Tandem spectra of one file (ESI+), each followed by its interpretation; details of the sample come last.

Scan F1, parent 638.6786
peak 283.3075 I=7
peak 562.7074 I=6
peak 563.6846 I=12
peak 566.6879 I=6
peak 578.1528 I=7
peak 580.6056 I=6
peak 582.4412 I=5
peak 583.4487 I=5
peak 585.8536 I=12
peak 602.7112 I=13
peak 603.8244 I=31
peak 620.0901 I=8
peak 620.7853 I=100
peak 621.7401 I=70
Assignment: Tentative composition C42H88NO2+. A better scan would help confirm this. Eluted at 4013 s.

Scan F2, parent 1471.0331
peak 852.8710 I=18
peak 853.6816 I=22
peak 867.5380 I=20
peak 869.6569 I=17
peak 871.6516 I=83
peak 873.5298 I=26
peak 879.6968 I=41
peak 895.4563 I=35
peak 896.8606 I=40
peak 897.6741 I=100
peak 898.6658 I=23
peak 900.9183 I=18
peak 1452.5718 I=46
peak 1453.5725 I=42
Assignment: Tentative composition C81H150NO17P2+. Another ion of the same compound would help confirm this. Much of the strong signal is not assigned to this ion. Eluted at 3972 s.

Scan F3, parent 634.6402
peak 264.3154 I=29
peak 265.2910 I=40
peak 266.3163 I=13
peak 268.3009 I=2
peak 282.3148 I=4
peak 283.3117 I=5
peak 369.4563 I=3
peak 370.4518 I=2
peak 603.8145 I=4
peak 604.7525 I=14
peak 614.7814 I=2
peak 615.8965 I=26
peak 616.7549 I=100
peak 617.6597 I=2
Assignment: Reads as inorganic or metal-containing ion. A better scan would help confirm this. Estimated probability 0.78. Eluted at 3948 s.

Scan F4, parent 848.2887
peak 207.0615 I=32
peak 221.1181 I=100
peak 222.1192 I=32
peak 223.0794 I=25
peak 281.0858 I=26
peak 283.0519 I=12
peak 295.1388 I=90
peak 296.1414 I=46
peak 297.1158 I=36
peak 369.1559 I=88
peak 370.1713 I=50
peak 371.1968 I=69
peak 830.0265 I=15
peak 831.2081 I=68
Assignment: Reads as siloxane background ion. A better scan would help confirm this. Estimated probability 0.93. Eluted at 3987 s.

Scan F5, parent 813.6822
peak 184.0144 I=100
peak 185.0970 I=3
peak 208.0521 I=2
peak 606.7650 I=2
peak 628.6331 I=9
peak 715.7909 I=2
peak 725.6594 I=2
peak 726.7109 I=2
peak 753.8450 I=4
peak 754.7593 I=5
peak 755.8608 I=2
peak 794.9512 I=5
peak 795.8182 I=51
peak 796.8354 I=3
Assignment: Probably SM 42:2;O2, C47H93N2O6P, as [M+H]+. A better scan would help confirm this. Estimated probability 0.80. Eluted at 3966 s.
Assigned peaks: m/z 628.6331 C43H82NO+ | m/z 184.0144 C7H7NO3P+

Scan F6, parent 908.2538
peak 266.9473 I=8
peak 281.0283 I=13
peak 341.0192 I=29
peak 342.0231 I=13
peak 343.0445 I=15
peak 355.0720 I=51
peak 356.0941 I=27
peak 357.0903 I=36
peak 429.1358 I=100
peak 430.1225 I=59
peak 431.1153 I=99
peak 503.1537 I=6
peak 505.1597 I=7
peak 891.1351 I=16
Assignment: Reads as siloxane background ion. A better scan would help confirm this. Estimated probability 0.93. Eluted at 3979 s.

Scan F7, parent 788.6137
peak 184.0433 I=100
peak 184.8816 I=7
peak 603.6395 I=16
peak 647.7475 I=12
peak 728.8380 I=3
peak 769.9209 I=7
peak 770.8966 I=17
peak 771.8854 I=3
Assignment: Tentative composition C44H87NO8P+. Likely class: Glycerophospholipids. Estimated probability 0.70. Eluted at 3993 s.
Assigned peaks: m/z 603.6395 C42H83O+

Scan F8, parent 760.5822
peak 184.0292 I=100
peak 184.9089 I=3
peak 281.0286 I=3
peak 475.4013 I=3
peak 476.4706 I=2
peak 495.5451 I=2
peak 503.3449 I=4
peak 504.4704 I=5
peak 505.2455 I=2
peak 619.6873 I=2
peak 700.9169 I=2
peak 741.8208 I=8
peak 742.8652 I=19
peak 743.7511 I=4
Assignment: Tentative composition C42H83NO8P+. A better scan would help confirm this. Estimated probability 0.80. Eluted at 3992 s.

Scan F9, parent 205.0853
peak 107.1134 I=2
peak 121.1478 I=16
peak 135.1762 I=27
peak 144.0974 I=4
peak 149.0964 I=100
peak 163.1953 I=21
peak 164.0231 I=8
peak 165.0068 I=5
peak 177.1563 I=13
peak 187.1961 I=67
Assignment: Tentative composition C12H13O3+. Much of the strong signal is not assigned to this ion. Eluted at 4010 s.

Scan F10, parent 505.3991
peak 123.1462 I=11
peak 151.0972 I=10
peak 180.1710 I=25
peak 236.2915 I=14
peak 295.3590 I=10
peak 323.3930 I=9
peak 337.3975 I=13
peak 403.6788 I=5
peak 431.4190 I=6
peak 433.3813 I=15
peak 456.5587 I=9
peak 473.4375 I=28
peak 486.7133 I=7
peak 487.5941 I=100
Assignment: Tentative composition C30H53N2O4+. A better scan would help confirm this. Eluted at 4004 s.

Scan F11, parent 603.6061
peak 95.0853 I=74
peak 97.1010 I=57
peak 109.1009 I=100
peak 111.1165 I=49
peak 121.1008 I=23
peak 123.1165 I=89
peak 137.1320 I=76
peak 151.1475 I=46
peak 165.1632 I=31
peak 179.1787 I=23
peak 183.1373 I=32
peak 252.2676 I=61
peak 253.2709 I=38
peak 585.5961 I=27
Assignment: Formula candidates: C41H79O2+ (89% of fragment height). If C41H79O2+: fragment formulas: 585.5961 C41H77O+, 183.1373 C11H19O2+, 179.1787 C13H23+, 165.1632 C12H21+, 151.1475 C11H19+, 137.1320 C10H17+, 123.1165 C9H15+, 121.1008 C9H13+, 111.1165 C8H15+, 109.1009 C8H13+, 97.1010 C7H13+, 95.0853 C7H11+. Neutral losses: H2O to 585.5961. Eluted at 3942 s.

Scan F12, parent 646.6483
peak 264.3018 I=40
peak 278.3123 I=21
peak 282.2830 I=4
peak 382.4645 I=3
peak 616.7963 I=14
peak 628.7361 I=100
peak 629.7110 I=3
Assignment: The ion is C43H84NO2+. A better scan would help confirm this. Much of the strong signal is not assigned to this ion. Eluted at 3994 s.

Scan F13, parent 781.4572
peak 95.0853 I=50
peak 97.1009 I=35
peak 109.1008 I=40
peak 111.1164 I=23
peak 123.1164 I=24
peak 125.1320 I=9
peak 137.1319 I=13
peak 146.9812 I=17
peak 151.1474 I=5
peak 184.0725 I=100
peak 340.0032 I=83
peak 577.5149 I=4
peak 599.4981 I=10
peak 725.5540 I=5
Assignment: Low-mass fragments fit 151.1474 C11H19+, 137.1319 C10H17+, 125.1320 C9H17+, 123.1164 C9H15+, 111.1164 C8H15+, 109.1008 C8H13+, 97.1009 C7H13+, 95.0853 C7H11+. Eluted at 3958 s.

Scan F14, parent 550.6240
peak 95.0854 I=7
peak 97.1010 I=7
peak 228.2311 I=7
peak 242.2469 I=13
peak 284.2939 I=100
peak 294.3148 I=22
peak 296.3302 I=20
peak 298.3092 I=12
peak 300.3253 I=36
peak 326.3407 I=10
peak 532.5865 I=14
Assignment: Low-mass fragments fit 97.1010 C7H13+, 95.0854 C7H11+. Eluted at 3987 s.

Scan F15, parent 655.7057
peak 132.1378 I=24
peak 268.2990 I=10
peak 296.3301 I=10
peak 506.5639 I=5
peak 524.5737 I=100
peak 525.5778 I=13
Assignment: Reads as inorganic or metal-containing ion. Estimated probability 0.80. Eluted at 3984 s.

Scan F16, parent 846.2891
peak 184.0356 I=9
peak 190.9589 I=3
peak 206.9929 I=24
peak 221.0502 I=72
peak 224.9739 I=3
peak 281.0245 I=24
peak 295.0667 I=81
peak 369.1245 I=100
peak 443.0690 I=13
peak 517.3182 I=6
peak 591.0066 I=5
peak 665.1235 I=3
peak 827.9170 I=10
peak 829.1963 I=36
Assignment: Reads as siloxane background ion. A better scan would help confirm this. Estimated probability 0.93. Eluted at 3984 s.

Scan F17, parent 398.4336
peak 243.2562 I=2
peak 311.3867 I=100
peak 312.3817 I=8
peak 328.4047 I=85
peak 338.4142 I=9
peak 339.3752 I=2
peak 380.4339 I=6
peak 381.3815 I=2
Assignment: Tentative composition C26H56NO+. A better scan would help confirm this. Eluted at 3981 s.

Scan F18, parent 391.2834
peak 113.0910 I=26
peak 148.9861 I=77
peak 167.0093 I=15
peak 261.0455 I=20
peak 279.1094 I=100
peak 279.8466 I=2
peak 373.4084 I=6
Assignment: Tentative composition C24H39O4+. Much of the strong signal is not assigned to this ion. Eluted at 4014 s.

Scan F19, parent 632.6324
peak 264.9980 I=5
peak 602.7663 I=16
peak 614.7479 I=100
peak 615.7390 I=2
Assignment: The ion is C42H82NO2+. A better scan would help confirm this. Much of the strong signal is not assigned to this ion. Eluted at 3942 s.

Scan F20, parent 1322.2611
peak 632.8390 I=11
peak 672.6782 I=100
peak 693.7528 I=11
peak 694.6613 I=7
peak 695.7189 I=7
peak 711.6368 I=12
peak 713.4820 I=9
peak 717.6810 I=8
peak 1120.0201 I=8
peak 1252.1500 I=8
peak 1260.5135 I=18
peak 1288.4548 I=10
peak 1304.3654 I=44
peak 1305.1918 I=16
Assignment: Tentative composition C84H166N2NaO6+. Another ion of the same compound would help confirm this. Much of the strong signal is not assigned to this ion. Eluted at 3961 s.

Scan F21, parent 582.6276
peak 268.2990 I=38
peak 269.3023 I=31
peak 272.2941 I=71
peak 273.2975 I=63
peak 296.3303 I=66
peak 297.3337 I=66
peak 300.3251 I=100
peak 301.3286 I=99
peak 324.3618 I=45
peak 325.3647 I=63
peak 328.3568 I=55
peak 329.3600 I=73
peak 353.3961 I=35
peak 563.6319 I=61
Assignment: No confident match or formula. Eluted at 4010 s.

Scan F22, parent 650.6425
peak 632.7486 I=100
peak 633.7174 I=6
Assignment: Tentative composition C42H84NO3+. Eluted at 3963 s.

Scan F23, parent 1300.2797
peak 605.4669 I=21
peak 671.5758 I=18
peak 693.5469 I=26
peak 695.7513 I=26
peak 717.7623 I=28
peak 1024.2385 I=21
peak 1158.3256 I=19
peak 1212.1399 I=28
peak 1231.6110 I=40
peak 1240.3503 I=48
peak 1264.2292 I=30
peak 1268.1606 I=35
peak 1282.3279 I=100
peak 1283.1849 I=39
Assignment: Tentative composition C84H167N2O6+. Another ion of the same compound would help confirm this. Much of the strong signal is not assigned to this ion. Eluted at 3955 s.

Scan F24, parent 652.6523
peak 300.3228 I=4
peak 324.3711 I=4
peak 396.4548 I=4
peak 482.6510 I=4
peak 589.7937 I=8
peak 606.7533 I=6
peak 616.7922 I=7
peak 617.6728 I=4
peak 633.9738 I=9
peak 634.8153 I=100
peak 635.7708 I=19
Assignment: Reads as inorganic or metal-containing ion. A better scan would help confirm this. Estimated probability 0.78. Eluted at 3948 s.

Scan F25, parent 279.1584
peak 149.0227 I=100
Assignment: Likely formula C16H22O4 ([M+H]+, ion C16H23O4+). Likely class: Benzene and substituted derivatives. A better scan would help confirm this. Estimated probability 0.91. Eluted at 3991 s.
Possible structures for C16H22O4 [M+H]+ (probability): 0.30 Dibutyl phthalate, CCCCOC(=O)c1ccccc1C(=O)OCCCC | 0.06 Diisobutyl phthalate, CC(C)COC(=O)c1ccccc1C(=O)OCC(C)C | 0.04 MEHP, CCCCC(CC)COC(=O)c1ccccc1C(=O)O | 0.60 something else
Assigned peaks: m/z 149.0227 C8H5O3+

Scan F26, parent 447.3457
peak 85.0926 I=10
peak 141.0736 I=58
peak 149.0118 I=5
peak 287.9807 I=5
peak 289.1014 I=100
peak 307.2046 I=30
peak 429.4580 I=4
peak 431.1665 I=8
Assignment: Tentative composition C28H47O4+. A better scan would help confirm this. Much of the strong signal is not assigned to this ion. Eluted at 4003 s.

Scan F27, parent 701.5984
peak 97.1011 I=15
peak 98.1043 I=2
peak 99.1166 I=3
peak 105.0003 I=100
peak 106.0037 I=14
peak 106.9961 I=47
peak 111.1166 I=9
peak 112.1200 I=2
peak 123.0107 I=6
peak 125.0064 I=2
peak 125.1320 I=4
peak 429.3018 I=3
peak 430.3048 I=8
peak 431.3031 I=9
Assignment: Low-mass fragments fit 111.1166 C8H15+, 97.1011 C7H13+. Eluted at 3969 s.

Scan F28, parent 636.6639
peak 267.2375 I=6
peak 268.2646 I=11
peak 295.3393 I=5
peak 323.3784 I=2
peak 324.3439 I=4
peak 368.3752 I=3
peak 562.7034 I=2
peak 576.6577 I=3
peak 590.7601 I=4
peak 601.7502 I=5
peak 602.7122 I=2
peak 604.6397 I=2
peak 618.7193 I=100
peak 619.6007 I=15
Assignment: Tentative composition C42H86NO2+. Eluted at 4017 s.

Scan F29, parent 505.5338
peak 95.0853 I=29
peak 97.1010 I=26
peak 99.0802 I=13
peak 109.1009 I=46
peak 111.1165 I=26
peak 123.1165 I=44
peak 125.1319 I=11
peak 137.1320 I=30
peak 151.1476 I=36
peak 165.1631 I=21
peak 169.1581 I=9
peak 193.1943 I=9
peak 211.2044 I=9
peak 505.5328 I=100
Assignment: Likely formula C35H68O ([M+H]+, ion C35H69O+). Estimated probability 0.88. Eluted at 3940 s.
Possible structures for C35H68O [M+H]+ (probability): 0.07 pentatriacont-26-en-2-one, CCCCCCCCC=CCCCCCCCCCCCCCCCCCCCCCCCC(C)=O | 0.06 pentatriacont-9-en-18-one, CCCCCCCCC=CCCCCCCCC(=O)CCCCCCCCCCCCCCCCC | 0.87 something else
Assigned peaks: m/z 505.5328 precursor | m/z 211.2044 C14H27O+ | m/z 193.1943 C14H25+ | m/z 169.1581 C11H21O+ | m/z 165.1631 C12H21+ | m/z 151.1476 C11H19+ | m/z 137.1320 C10H17+ | m/z 125.1319 C9H17+ | m/z 123.1165 C9H15+ | m/z 111.1165 C8H15+ | m/z 109.1009 C8H13+ | m/z 99.0802 C6H11O+ | m/z 97.1010 C7H13+ | m/z 95.0853 C7H11+

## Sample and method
Source: Homo sapiens
Acquired on: LTQ Orbitrap Velos
Preparation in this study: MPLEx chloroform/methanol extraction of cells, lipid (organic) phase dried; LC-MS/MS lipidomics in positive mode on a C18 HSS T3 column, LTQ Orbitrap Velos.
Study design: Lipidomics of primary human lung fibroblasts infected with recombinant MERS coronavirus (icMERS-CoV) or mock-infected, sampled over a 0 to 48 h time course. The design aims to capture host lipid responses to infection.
This injection: method: lipidomics LC-MS/MS, HSST3 column, positive mode; material: primary lung fibroblasts; treatment: mock infection (control); time: 0 h
Study: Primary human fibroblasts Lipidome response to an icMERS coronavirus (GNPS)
